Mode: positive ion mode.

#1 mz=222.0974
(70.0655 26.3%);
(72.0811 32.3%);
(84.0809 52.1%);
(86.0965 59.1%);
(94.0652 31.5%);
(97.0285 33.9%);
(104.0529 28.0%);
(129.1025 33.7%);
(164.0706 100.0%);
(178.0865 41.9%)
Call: Tentative composition C8H16NO6+. Confidence 0.57. RT 20 s.
Annotated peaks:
  70.0655: C4H8N+ (C4H8O6 lost)
  72.0811: C4H10N+ (C4H6O6 lost)
  84.0809: C5H10N+ (C3H6O6 lost)
  86.0965: C5H12N+ (C3H4O6 lost)
  94.0652: C6H8N+ (C2H8O6 lost)
  97.0285: C5H5O2+ (C3H11NO4 lost)

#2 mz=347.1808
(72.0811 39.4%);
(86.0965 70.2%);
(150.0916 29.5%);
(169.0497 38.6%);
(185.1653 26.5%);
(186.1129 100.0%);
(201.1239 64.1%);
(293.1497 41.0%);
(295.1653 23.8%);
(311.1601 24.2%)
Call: C15H27N2O7+; most likely C15H26N2O7 as [M+H]+. No structure assigned. Confidence 0.73. RT 38 s.
Annotated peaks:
  72.0811: C4H10N+
  86.0965: C5H12N+
  150.0916: C9H12NO+ (C6H15NO6 lost)
  169.0497: C8H9O4+ (C7H18N2O3 lost)
  185.1653: C10H21N2O+ (C5H6O6 lost)
  186.1129: C9H16NO3+ (C6H11NO4 lost)
  201.1239: C9H17N2O3+ (C6H10O4 lost)
  293.1497: C15H21N2O4+ (3 H2O lost)
  311.1601: C15H23N2O5+ (2 H2O lost)

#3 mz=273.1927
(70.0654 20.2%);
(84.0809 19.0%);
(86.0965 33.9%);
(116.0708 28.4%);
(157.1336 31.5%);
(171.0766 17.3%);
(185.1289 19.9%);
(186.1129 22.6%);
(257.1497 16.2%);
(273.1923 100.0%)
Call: C12H25N4O3+; most likely C12H24N4O3 as [M+H]+. No structure assigned. Class: Carboxylic acids and derivatives. Confidence 0.72. RT 39 s.
Annotated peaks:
  70.0654: C4H8N+
  84.0809: C5H10N+ (C7H15N3O3 lost)
  86.0965: C5H12N+ (C7H13N3O3 lost)
  116.0708: C5H10NO2+ (C7H15N3O lost)
  157.1336: C8H17N2O+ (C4H8N2O2 lost)
  171.0766: C7H11N2O3+ (C5H14N2 lost)
  185.1289: C9H17N2O2+ (C3H8N2O lost)
  186.1129: C9H16NO3+ (C3H9N3 lost)
  273.1923: C12H25N4O3+ (precursor)
Structure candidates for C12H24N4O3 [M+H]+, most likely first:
  CCCC(=O)NC(CCCNC(=N)N(C)C)C(=O)O (in silico) 0.06
  CCCC(=O)NC(CCCNC(=NC)NC)C(=O)O 0.05
  something else 0.89

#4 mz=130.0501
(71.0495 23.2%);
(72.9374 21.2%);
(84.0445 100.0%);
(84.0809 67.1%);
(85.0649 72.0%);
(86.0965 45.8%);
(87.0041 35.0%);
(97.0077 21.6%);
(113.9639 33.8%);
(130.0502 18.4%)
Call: C5H8NO3+; most likely C5H7NO3 as [M+H]+. No structure assigned. Much of the strong signal is not assigned to this ion. RT 47 s.

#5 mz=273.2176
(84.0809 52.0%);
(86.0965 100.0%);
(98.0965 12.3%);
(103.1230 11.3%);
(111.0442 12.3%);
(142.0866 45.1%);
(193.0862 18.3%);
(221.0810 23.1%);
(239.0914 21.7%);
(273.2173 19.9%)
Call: C14H29N2O3+; most likely C14H28N2O3 as [M+H]+. No structure assigned. Confidence 0.82. RT 74 s.
Annotated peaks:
  84.0809: C5H10N+ (C9H19NO3 lost)
  86.0965: C5H12N+ (C9H17NO3 lost)
  98.0965: C6H12N+ (C8H17NO3 lost)
  103.1230: C5H15N2+ (C9H14O3 lost)
  111.0442: C6H7O2+ (C8H22N2O lost)
  142.0866: C7H12NO2+ (C7H17NO lost)
  273.2173: C14H29N2O3+ (precursor)

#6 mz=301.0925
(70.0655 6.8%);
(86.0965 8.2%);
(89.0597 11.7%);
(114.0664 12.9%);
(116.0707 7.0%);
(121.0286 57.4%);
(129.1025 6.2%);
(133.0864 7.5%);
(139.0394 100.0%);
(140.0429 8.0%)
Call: Neutral losses: C6H10O5 to 139.0394, C6H12O6 to 121.0286. By mass alone: 139.0394 C7H7O3+, 133.0864 C6H13O3+, 116.0707 C5H10NO2+, 114.0664 C4H8N3O+, 89.0597 C4H9O2+, 86.0965 C5H12N+, 70.0655 C4H8N+. RT 93 s.

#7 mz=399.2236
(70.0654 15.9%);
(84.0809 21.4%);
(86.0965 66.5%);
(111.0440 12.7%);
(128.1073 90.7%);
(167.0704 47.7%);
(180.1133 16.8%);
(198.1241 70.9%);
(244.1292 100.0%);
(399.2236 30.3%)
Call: C18H31N4O6+; most likely C18H30N4O6 as [M+H]+. No structure assigned. Confidence 0.74. RT 110 s.
Annotated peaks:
  70.0654: C4H8N+
  84.0809: C5H10N+
  86.0965: C5H12N+
  111.0440: C6H7O2+
  128.1073: C7H14NO+
  167.0704: C9H11O3+
  180.1133: C9H14N3O+
  198.1241: C9H16N3O2+
  244.1292: C10H18N3O4+ (C8H13NO2 lost)
  399.2236: C18H31N4O6+ (precursor)

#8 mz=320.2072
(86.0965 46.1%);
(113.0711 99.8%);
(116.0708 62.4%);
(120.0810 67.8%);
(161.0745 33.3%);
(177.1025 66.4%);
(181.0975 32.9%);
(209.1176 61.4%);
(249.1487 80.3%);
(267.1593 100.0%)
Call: Tentative composition C15H30NO6+. This ion alone may not settle the call. Confidence 0.88. RT 142 s.
Annotated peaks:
  86.0965: C5H12N+
  116.0708: C5H10NO2+
  120.0810: C8H10N+
  209.1176: C12H17O3+ (C3H13NO3 lost)
  249.1487: C15H21O3+ (H9NO3 lost)
  267.1593: C15H23O4+ (2 H2O + NH3 lost)

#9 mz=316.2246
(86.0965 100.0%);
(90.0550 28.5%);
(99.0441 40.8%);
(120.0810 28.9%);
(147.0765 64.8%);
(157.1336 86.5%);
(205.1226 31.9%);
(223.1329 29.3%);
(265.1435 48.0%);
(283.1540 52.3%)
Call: By mass alone: 157.1336 C8H17N2O+, 147.0765 C5H11N2O3+, 120.0810 C8H10N+, 99.0441 C5H7O2+, 90.0550 C3H8NO2+, 86.0965 C5H12N+. Commonly read as 120.0810 (phenylalanine immonium), 86.0965 (leucine or isoleucine immonium), though other structures fit. RT 154 s.

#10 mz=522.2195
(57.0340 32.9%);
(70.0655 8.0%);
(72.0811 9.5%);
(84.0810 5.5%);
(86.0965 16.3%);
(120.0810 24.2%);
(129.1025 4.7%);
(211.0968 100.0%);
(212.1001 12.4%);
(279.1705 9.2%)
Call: Tentative composition C22H36NO13+. Class: Organooxygen compounds. Confidence 0.73. RT 156 s.
Annotated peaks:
  57.0340: C3H5O+
  211.0968: C11H15O4+

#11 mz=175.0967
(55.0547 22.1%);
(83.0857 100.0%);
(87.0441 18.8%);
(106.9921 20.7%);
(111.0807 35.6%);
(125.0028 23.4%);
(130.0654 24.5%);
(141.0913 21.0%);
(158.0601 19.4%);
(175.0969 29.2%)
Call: C8H15O4+; most likely C8H14O4 as [M+H]+. No structure assigned. Confidence 0.88. RT 161 s.
Annotated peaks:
  55.0547: C4H7+ (C4H8O4 lost)
  83.0857: C6H11+ (C2H4O4 lost)
  87.0441: C4H7O2+ (C4H8O2 lost)
  111.0807: C7H11O+ (CH2O2 + H2O lost)
  175.0969: C8H15O4+ (precursor)

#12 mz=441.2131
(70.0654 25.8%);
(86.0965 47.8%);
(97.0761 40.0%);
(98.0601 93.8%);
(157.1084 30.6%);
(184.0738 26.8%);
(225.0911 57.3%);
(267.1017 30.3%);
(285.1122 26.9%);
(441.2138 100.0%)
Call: C23H29N4O5+; most likely C23H28N4O5 as [M+H]+. No structure assigned. Confidence 0.74. RT 172 s.
Annotated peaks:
  70.0654: C4H8N+
  86.0965: C5H12N+
  97.0761: C5H9N2+
  98.0601: C5H8NO+
  157.1084: C6H13N4O+
  225.0911: C15H13O2+
  267.1017: C17H15O3+ (C6H14N4O2 lost)
  285.1122: C17H17O4+ (C6H12N4O lost)
  441.2138: C23H29N4O5+ (precursor)
Structure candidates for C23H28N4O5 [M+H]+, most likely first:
  N=C(N)NCCCCNC(=O)C1c2cc(CCC(=O)O)ccc2OC1c1ccc(O)cc1 (in silico) 0.13
  N=C(N)NCCCCNC(=O)C1C(c2ccc(O)cc2)C(C(=O)O)C1c1ccc(O)cc1 (in silico) 0.03
  something else 0.84

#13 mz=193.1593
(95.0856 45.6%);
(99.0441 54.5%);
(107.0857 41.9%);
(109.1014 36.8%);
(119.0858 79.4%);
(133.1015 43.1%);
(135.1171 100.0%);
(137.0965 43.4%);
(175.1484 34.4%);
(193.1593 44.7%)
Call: C13H21O+; most likely C13H20O as [M+H]+. No structure assigned. Confidence 0.76. RT 179 s.
Annotated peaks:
  95.0856: C7H11+ (C6H10O lost)
  107.0857: C8H11+ (C5H10O lost)
  109.1014: C8H13+ (C5H8O lost)
  119.0858: C9H11+ (C4H10O lost)
  133.1015: C10H13+ (C3H8O lost)
  135.1171: C10H15+ (C3H6O lost)
  137.0965: C9H13O+ (C4H8 lost)
  175.1484: C13H19+ (H2O lost)
  193.1593: C13H21O+ (precursor)
Structure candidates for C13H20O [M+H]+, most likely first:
  Ionone, CC(=O)C=CC1C(C)=CCCC1(C)C 0.23
  something else 0.77

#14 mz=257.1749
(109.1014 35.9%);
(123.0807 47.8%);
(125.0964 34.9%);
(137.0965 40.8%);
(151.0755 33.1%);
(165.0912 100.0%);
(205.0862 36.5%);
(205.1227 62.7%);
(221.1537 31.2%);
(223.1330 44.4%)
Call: C14H25O4+; most likely C14H24O4 as [M+H]+. No structure assigned. Confidence 0.91. RT 182 s.
Annotated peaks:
  109.1014: C8H13+ (C6H12O4 lost)
  123.0807: C8H11O+ (C6H14O3 lost)
  125.0964: C8H13O+ (C6H12O3 lost)
  137.0965: C9H13O+ (C5H12O3 lost)
  205.1227: C13H17O2+ (CH8O2 lost)
  221.1537: C14H21O2+ (2 H2O lost)
  223.1330: C13H19O3+ (CH6O lost)

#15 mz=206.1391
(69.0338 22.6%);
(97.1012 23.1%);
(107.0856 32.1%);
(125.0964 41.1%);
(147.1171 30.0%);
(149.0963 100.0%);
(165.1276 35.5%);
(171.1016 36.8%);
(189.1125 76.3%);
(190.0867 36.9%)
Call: C9H20NO4+; most likely C9H16O4 as [M+NH4]+. No structure assigned. RT 185 s.

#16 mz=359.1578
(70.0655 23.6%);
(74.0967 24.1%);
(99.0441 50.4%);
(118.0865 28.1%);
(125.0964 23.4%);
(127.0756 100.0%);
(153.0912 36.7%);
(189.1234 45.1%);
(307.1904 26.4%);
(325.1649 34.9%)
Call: By mass alone: 153.0912 C9H13O2+, 127.0756 C7H11O2+, 125.0964 C8H13O+, 118.0865 C5H12NO2+, 99.0441 C5H7O2+, 74.0967 C4H12N+, 70.0655 C4H8N+. Commonly read as 70.0655 (proline immonium), though other structures fit. Candidate ion formulas, none certain: C12H28N2O8P+ (score 0.14, explains 86%). RT 186 s.

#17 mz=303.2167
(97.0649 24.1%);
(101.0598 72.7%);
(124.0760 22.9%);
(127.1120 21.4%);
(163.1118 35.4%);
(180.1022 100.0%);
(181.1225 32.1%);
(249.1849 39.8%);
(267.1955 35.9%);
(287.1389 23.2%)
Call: Tentative composition C16H31O5+. Confidence 0.60. RT 187 s.
Annotated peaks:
  97.0649: C6H9O+
  101.0598: C5H9O2+
  127.1120: C8H15O+ (C8H16O4 lost)
  163.1118: C11H15O+ (C5H16O4 lost)
  249.1849: C16H25O2+ (3 H2O lost)
  267.1955: C16H27O3+ (2 H2O lost)

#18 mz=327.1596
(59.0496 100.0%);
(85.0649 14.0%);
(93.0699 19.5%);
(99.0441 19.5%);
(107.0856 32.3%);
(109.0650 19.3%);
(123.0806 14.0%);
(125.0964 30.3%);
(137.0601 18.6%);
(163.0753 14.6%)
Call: Tentative composition C20H23O4+. Confidence 0.81. RT 190 s.
Annotated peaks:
  59.0496: C3H7O+
  85.0649: C5H9O+
  93.0699: C7H9+
  99.0441: C5H7O2+
  107.0856: C8H11+
  109.0650: C7H9O+
  123.0806: C8H11O+
  125.0964: C8H13O+
  137.0601: C8H9O2+ (C12H14O2 lost)
  163.0753: C10H11O2+ (C10H12O2 lost)

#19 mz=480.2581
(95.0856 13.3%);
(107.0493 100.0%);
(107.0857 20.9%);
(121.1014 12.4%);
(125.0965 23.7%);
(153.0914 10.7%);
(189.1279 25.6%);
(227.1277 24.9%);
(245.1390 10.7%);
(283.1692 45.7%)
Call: Likely OCC1OC(OC(CCCCc2ccc(O)cc2)CCc2ccc(O)cc2)C(O)C(O)C1O or a close isomer (C25H34O8, [M+NH4]+). Confidence 0.72. RT 211 s.
Annotated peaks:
  95.0856: C7H11+
  107.0493: C7H7O+
  107.0857: C8H11+
  121.1014: C9H13+
  125.0965: C8H13O+
  153.0914: C9H13O2+
  189.1279: C13H17O+
  227.1277: C12H19O4+
  245.1390: C12H21O5+
  283.1692: C19H23O2+ (C6H15NO6 lost)
Structure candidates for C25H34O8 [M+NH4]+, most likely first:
  OCC1OC(OC(CCCCc2ccc(O)cc2)CCc2ccc(O)cc2)C(O)C(O)C1O 0.72
  OCC1OC(Oc2ccc(CCCCC(O)CCc3ccc(O)cc3)cc2)C(O)C(O)C1O 0.07
  something else 0.21

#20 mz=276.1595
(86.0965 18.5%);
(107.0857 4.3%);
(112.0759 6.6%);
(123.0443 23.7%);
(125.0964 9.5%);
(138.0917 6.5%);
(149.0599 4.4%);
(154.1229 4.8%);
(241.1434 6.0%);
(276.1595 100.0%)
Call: C16H22NO3+; most likely C16H21NO3 as [M+H]+. No structure assigned. A better scan would help confirm this. Confidence 0.88. RT 214 s.
Annotated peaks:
  86.0965: C5H12N+ (C11H10O3 lost)
  107.0857: C8H11+ (C8H11NO3 lost)
  112.0759: C6H10NO+ (C10H12O2 lost)
  123.0443: C7H7O2+ (C9H15NO lost)
  125.0964: C8H13O+ (C8H9NO2 lost)
  138.0917: C8H12NO+ (C8H10O2 lost)
  149.0599: C9H9O2+ (C7H13NO lost)
  154.1229: C9H16NO+ (C7H6O2 lost)
  276.1595: C16H22NO3+ (precursor)
Structure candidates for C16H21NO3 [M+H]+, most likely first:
  O=C(C=CCCc1ccc(O)c(O)c1)N1CCCCC1 (in silico) 0.13
  something else 0.87

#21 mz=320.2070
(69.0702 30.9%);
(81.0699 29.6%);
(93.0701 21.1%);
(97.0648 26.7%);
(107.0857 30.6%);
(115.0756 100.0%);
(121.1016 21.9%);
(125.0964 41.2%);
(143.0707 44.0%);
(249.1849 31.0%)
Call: Tentative composition C15H30NO6+. Confidence 0.59. RT 237 s.
Annotated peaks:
  69.0702: C5H9+
  81.0699: C6H9+
  93.0701: C7H9+
  97.0648: C6H9O+
  107.0857: C8H11+
  115.0756: C6H11O2+
  121.1016: C9H13+ (C6H17NO6 lost)
  125.0964: C8H13O+ (C7H17NO5 lost)
  143.0707: C7H11O3+ (C8H19NO3 lost)

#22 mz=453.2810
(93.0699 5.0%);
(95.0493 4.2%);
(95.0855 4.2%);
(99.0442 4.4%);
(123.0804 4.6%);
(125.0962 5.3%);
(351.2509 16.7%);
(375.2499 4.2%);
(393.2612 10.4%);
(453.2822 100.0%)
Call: Neutral losses: C2H4O2 to 393.2612. By mass alone: 125.0962 C8H13O+, 123.0804 C8H11O+, 99.0442 C5H7O2+, 95.0855 C7H11+, 95.0493 C6H7O+, 93.0699 C7H9+. RT 238 s.

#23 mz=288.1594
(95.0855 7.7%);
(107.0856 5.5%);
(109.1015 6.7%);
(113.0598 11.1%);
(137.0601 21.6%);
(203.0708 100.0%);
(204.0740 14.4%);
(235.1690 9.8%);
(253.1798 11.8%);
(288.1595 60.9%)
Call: The ion is C17H22NO3+. A better scan would help confirm this. Confidence 0.96. RT 241 s.
Annotated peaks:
  95.0855: C7H11+ (C10H11NO3 lost)
  107.0856: C8H11+ (C9H11NO3 lost)
  109.1015: C8H13+ (C9H9NO3 lost)
  113.0598: C6H9O2+ (C11H13NO lost)
  137.0601: C8H9O2+ (C9H13NO lost)
  203.0708: C12H11O3+ (C5H11N lost)
  288.1595: C17H22NO3+ (precursor)

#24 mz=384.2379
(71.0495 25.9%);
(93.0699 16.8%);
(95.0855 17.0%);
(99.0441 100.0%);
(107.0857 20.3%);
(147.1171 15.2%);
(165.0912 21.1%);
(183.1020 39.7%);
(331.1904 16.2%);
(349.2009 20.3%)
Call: C20H34NO6+; most likely C20H30O6 as [M+NH4]+. No structure assigned. Confidence 0.88. RT 244 s.
Annotated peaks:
  71.0495: C4H7O+
  93.0699: C7H9+
  95.0855: C7H11+
  99.0441: C5H7O2+
  107.0857: C8H11+
  147.1171: C11H15+
  165.0912: C10H13O2+
  183.1020: C10H15O3+
  331.1904: C20H27O4+ (2 H2O + NH3 lost)
  349.2009: C20H29O5+ (H2O + NH3 lost)

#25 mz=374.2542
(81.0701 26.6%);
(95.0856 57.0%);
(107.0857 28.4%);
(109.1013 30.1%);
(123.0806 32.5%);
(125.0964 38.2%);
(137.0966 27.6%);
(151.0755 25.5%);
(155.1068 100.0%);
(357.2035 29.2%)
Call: Tentative composition C19H36NO6+. This ion alone may not settle the call. Confidence 0.89. RT 251 s.
Annotated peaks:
  81.0701: C6H9+
  95.0856: C7H11+
  107.0857: C8H11+
  109.1013: C8H13+
  123.0806: C8H11O+
  125.0964: C8H13O+
  137.0966: C9H13O+
  151.0755: C9H11O2+
  155.1068: C9H15O2+

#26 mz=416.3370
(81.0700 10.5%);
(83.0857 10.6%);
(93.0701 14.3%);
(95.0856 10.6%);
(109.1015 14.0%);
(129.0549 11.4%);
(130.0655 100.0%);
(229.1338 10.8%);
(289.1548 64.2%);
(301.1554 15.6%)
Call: By mass alone: 130.0655 C9H8N+, 129.0549 C6H9O3+, 109.1015 C8H13+, 95.0856 C7H11+, 93.0701 C7H9+, 83.0857 C6H11+, 81.0700 C6H9+. Commonly read as 130.0655 (indole methylene), though other structures fit. RT 268 s.

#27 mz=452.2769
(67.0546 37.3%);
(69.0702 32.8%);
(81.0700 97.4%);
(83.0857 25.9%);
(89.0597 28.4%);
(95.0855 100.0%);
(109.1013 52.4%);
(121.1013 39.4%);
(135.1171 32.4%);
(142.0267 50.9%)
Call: Candidate ion formulas, none certain: C21H43NO7P+ (score 0.76, explains 100%). If right, neutral C21H42NO7P, [M+H]+. If C21H43NO7P+: fragments: 142.0267 C2H9NO4P+, 135.1171 C10H15+, 121.1013 C9H13+, 109.1013 C8H13+, 95.0855 C7H11+, 89.0597 C4H9O2+, 83.0857 C6H11+, 81.0700 C6H9+, 69.0702 C5H9+, 67.0546 C5H7+. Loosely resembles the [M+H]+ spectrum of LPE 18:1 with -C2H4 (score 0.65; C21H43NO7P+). RT 273 s.

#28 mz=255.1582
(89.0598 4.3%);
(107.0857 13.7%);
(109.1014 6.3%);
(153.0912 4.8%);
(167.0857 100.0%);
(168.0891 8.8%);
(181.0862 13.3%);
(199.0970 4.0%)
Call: C14H23O4+; most likely C14H22O4 as [M+H]+. No structure assigned. Confidence 0.85. RT 279 s.
Annotated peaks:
  107.0857: C8H11+ (C6H12O4 lost)
  109.1014: C8H13+ (C6H10O4 lost)
  153.0912: C9H13O2+ (C5H10O2 lost)
  167.0857: C13H11+ (CH12O4 lost)
  181.0862: C10H13O3+ (C4H10O lost)
  199.0970: C10H15O4+ (C4H8 lost)

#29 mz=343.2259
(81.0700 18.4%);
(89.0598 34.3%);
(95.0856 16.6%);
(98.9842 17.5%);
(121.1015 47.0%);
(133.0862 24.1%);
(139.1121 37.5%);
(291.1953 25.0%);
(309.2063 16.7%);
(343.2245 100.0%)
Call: By mass alone: 139.1121 C9H15O+, 133.0862 C6H13O3+, 121.1015 C9H13+, 95.0856 C7H11+, 89.0598 C4H9O2+, 81.0700 C6H9+. Commonly read as 133.0862 (polyethylene glycol unit), 89.0598 (polyethylene glycol unit), though other structures fit. RT 279 s.

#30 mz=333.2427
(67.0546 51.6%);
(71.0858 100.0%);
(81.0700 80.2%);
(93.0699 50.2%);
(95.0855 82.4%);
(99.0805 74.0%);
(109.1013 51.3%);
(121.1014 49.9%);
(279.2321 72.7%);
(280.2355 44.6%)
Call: The ion is C21H33O3+. A better scan would help confirm this. Confidence 0.96. RT 287 s.
Annotated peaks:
  67.0546: C5H7+
  71.0858: C5H11+
  81.0700: C6H9+
  93.0699: C7H9+
  95.0855: C7H11+
  99.0805: C6H11O+
  109.1013: C8H13+
  121.1014: C9H13+
  279.2321: C18H31O2+ (C3H2O lost)

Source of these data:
Sample origin: Homo sapiens
Mass spectrometer: Q Exactive
Study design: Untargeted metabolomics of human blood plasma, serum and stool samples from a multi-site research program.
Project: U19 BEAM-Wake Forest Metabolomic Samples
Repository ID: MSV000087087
